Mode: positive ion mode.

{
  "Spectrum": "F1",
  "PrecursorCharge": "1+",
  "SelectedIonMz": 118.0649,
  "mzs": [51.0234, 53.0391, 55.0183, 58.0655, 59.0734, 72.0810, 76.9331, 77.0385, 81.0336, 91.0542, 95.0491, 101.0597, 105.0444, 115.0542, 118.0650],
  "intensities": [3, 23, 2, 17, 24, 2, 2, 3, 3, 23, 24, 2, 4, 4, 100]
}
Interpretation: Ion formula C8H8N+; adduct and structure open. Retention time: 390 s.

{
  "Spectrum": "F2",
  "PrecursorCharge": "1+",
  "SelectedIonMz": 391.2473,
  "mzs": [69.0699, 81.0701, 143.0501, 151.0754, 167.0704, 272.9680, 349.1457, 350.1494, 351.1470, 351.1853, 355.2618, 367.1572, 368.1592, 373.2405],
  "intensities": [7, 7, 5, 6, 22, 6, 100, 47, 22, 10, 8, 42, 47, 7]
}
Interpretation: Best ion formula, uncertain: C23H35O5+. This ion alone may not settle the call. Much of the strong signal is not assigned to this ion. Retention time: 390 s.

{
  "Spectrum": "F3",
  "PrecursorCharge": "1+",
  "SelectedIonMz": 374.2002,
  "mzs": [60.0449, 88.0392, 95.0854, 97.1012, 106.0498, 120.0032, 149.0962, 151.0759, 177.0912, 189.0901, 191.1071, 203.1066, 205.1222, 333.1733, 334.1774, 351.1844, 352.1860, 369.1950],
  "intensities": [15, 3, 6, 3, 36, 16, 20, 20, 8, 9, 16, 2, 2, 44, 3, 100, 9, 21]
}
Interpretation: Low-mass fragments fit 151.0759 C9H11O2+, 149.0962 C10H13O+, 106.0498 C3H8NO3+, 95.0854 C7H11+, 60.0449 C2H6NO+. Retention time: 391 s.

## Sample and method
Organism or sample type: Homo sapiens
Acquired on: Q Exactive
Preparation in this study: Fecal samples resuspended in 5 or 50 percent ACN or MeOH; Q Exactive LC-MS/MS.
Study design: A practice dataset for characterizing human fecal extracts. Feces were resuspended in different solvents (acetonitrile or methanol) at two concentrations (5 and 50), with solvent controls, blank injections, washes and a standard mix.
Material: feces
Extract: 5% acetonitrile
Project: Fecal characterization test dataset
Repository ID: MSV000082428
